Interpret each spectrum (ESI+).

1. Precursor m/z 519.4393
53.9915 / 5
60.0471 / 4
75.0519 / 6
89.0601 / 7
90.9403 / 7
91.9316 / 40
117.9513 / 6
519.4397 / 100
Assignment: Composition C31H60NaO4+; not identified further. This ion alone may not settle the call. RT 1.1 min.

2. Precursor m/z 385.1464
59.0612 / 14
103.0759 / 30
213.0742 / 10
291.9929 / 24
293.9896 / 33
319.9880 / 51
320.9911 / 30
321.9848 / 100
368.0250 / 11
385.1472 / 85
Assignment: Composition C16H26NaO9+; not identified further. This scan alone may not settle the call. Some main peaks are unassigned, so the spectrum may be mixed. RT 1.7 min.

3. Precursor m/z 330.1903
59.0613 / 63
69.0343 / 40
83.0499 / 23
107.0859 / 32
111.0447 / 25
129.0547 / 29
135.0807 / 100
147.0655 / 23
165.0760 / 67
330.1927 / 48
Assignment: Best ion formula, uncertain: C16H28NO6+. Confidence 0.50. RT 1.8 min.
Peak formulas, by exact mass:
330.1927 = C16H28NO6+ precursor
165.0760 = C6H13O5+
147.0655 = C6H11O4+
135.0807 = C9H11O+
129.0547 = C6H9O3+
111.0447 = C6H7O2+
107.0859 = C8H11+
83.0499 = C5H7O+
69.0343 = C4H5O+

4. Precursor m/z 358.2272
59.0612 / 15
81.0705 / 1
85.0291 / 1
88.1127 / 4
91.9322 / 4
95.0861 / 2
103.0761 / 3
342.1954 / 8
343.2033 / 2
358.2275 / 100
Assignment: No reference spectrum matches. No formula scored well. By mass alone: 95.0861 C7H11+, 88.1127 C5H14N+, 85.0291 C4H5O2+, 81.0705 C6H9+, 59.0612 C2H7N2+. RT 2.0 min.

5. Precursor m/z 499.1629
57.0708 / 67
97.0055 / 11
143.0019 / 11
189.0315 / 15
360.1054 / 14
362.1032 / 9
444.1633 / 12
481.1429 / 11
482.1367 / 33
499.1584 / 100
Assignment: Reads as metal adduct ion. Confidence 0.51. RT 2.2 min.

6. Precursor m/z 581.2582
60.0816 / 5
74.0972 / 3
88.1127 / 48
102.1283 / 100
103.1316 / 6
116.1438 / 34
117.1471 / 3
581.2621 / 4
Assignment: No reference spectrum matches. No formula scored well. By mass alone: 116.1438 C7H18N+, 102.1283 C6H16N+, 88.1127 C5H14N+, 60.0816 C3H10N+. RT 2.2 min.

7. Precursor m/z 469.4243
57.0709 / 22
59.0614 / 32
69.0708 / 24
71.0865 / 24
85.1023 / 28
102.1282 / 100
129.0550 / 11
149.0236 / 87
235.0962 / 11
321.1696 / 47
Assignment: Best ion formula, uncertain: C29H57O4+. RT 2.4 min.

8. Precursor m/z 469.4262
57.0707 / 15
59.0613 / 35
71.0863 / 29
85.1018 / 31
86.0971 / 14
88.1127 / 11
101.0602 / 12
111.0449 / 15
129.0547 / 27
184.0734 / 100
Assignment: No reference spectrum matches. No formula scored well. By mass alone: 88.1127 C5H14N+, 86.0971 C5H12N+, 85.1018 C6H13+, 71.0863 C5H11+, 59.0613 C2H7N2+, 57.0707 C4H9+. RT 2.8 min.

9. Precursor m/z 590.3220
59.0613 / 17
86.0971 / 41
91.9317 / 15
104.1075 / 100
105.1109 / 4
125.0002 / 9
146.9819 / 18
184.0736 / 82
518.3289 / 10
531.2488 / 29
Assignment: Tentatively the lipid LPC 22:6 (C30H50NO7P, [M+Na]+). Confidence 0.55. RT 3.0 min.
Peak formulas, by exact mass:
531.2488 = C27H41NaO7P+ (C3H9N lost)
518.3289 = C26H49NO7P+ (C4HNa lost)
146.9819 = C2H5NaO4P+
104.1075 = C5H14NO+
86.0971 = C5H12N+

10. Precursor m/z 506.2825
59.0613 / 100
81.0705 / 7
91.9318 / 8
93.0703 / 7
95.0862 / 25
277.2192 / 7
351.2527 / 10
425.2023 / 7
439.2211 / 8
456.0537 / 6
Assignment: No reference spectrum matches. No formula scored well. By mass alone: 95.0862 C7H11+, 93.0703 C7H9+, 81.0705 C6H9+, 59.0613 C2H7N2+. RT 3.3 min.

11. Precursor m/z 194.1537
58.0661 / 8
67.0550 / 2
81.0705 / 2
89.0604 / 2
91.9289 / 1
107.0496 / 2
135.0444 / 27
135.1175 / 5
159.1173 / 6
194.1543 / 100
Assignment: Likely formula C12H19NO ([M+H]+, ion C12H20NO+). RT 4.0 min.

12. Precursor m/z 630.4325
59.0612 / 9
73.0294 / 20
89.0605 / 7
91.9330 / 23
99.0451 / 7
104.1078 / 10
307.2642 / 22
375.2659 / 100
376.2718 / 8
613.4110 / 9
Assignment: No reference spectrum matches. No formula scored well. By mass alone: 104.1078 C5H14NO+, 99.0451 C5H7O2+, 89.0605 C4H9O2+, 73.0294 C3H5O2+, 59.0612 C2H7N2+. RT 4.5 min.

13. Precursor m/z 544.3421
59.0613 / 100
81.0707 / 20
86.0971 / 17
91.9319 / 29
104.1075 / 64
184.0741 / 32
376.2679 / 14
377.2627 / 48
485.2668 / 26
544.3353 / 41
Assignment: Best ion formula, uncertain: C28H51NO7P+. This scan alone may not settle the call. Confidence 0.71. RT 4.6 min.
Peak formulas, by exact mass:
485.2668 = C25H42O7P+ (C3H9N lost)
376.2679 = C26H34NO+
184.0741 = C5H15NO4P+
104.1075 = C5H14NO+
86.0971 = C5H12N+
81.0707 = C6H9+

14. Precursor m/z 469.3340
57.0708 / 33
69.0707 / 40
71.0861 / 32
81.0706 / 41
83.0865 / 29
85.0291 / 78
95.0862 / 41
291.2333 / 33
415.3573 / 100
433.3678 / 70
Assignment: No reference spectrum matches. No formula scored well. By mass alone: 95.0862 C7H11+, 85.0291 C4H5O2+, 83.0865 C6H11+, 81.0706 C6H9+, 71.0861 C5H11+, 69.0707 C5H9+, 57.0708 C4H9+. RT 6.1 min.

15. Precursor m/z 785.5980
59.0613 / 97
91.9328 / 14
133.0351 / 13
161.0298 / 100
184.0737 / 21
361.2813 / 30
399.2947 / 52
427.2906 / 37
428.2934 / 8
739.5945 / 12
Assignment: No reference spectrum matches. No formula scored well. Precursor loses CH2O2 to 739.5945. By mass alone: 59.0613 C2H7N2+. RT 6.8 min.

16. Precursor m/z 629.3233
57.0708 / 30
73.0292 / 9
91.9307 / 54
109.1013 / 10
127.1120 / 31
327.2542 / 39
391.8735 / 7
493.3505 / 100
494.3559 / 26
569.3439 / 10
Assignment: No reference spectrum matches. No formula scored well. By mass alone: 109.1013 C8H13+, 73.0292 C3H5O2+, 57.0708 C4H9+. RT 8.8 min.

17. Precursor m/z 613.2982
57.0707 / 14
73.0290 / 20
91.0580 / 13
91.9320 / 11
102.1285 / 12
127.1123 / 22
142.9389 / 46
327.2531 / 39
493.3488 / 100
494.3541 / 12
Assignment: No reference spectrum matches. No formula scored well. By mass alone: 102.1285 C6H16N+, 73.0290 C3H5O2+, 57.0707 C4H9+. RT 8.8 min.

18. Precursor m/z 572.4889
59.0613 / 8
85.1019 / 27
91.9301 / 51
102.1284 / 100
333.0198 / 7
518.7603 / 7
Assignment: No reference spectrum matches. No formula scored well. By mass alone: 102.1284 C6H16N+, 85.1019 C6H13+, 59.0613 C2H7N2+. RT 8.9 min.

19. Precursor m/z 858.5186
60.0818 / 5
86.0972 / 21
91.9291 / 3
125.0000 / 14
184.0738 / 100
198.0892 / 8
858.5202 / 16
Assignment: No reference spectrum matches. No formula scored well. By mass alone: 86.0972 C5H12N+, 60.0818 C3H10N+. RT 10.0 min.

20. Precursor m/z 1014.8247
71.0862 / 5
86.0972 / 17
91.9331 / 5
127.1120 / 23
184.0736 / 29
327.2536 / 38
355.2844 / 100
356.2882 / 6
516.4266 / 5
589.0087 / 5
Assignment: Best ion formula, uncertain: C58H112NO12+. RT 10.7 min.
Peak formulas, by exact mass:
516.4266 = C29H58NO6+
355.2844 = C21H39O4+
327.2536 = C19H35O4+
184.0736 = C9H12O4+•
127.1120 = C8H15O+
86.0972 = C5H12N+
71.0862 = C5H11+

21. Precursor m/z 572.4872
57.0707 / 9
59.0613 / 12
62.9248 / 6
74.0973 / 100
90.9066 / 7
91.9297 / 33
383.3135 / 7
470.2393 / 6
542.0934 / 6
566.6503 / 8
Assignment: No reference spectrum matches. No formula scored well. By mass alone: 74.0973 C4H12N+, 59.0613 C2H7N2+, 57.0707 C4H9+. RT 10.9 min.

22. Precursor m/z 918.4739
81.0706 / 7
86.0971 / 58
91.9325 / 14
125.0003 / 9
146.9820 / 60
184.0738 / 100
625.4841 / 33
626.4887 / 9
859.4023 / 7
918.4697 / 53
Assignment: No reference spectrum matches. No formula scored well. By mass alone: 86.0971 C5H12N+, 81.0706 C6H9+. RT 11.4 min.

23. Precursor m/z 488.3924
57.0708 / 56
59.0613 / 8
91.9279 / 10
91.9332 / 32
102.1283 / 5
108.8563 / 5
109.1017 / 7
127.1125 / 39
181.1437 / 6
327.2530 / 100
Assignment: Best ion formula, uncertain: C27H54NO6+. RT 12.0 min.
Peak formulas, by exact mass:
327.2530 = C19H35O4+
127.1125 = C8H15O+
109.1017 = C8H13+
57.0708 = C4H9+

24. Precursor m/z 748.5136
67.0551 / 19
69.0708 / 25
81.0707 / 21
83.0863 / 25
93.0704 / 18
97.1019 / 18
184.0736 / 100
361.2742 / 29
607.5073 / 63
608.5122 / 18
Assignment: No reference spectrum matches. Formula candidates: C39H75NO10P+ 0.39. By mass alone: 97.1019 C7H13+, 93.0704 C7H9+, 83.0863 C6H11+, 81.0707 C6H9+, 69.0708 C5H9+, 67.0551 C5H7+. RT 12.4 min.

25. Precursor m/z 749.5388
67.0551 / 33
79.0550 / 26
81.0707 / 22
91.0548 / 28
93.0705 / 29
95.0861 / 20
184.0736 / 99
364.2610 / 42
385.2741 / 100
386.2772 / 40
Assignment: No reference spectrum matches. No formula scored well. By mass alone: 95.0861 C7H11+, 93.0705 C7H9+, 91.0548 C7H7+, 81.0707 C6H9+, 79.0550 C6H7+, 67.0551 C5H7+. Possible markers: 91.0548 (benzyl or tropylium). RT 12.7 min.

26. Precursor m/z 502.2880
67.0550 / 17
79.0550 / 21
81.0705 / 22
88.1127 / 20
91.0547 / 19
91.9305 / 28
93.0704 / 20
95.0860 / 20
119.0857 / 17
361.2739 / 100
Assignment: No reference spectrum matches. No formula scored well. By mass alone: 119.0857 C9H11+, 95.0860 C7H11+, 93.0704 C7H9+, 91.0547 C7H7+, 88.1127 C5H14N+, 81.0705 C6H9+, 79.0550 C6H7+, 67.0550 C5H7+. Possible markers: 91.0547 (benzyl or tropylium). RT 13.3 min.

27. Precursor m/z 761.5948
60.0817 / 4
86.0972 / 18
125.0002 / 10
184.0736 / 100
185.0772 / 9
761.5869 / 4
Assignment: Tentatively the lipid PC 34:1 (C42H82NO8P, [M+H]+). The selected precursor is its M+1 isotope peak. Confidence 0.66. RT 14.2 min.

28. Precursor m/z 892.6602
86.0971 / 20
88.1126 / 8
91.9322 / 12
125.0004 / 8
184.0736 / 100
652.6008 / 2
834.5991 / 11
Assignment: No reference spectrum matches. No formula scored well. By mass alone: 88.1126 C5H14N+, 86.0971 C5H12N+. RT 14.2 min.

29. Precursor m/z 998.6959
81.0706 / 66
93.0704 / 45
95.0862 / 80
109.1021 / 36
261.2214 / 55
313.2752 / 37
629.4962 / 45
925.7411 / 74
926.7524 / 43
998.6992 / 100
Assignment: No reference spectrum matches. No formula scored well. By mass alone: 109.1021 C8H13+, 95.0862 C7H11+, 93.0704 C7H9+, 81.0706 C6H9+. RT 14.5 min.

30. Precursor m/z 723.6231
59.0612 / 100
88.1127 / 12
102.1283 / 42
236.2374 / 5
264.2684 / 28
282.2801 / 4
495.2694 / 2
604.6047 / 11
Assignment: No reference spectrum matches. Formula candidates: C43H83N2O6+ 0.13. By mass alone: 102.1283 C6H16N+, 88.1127 C5H14N+, 59.0612 C2H7N2+. RT 14.6 min.

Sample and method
Organism: Homo sapiens
Acquired on: Q-Exactive
Preparation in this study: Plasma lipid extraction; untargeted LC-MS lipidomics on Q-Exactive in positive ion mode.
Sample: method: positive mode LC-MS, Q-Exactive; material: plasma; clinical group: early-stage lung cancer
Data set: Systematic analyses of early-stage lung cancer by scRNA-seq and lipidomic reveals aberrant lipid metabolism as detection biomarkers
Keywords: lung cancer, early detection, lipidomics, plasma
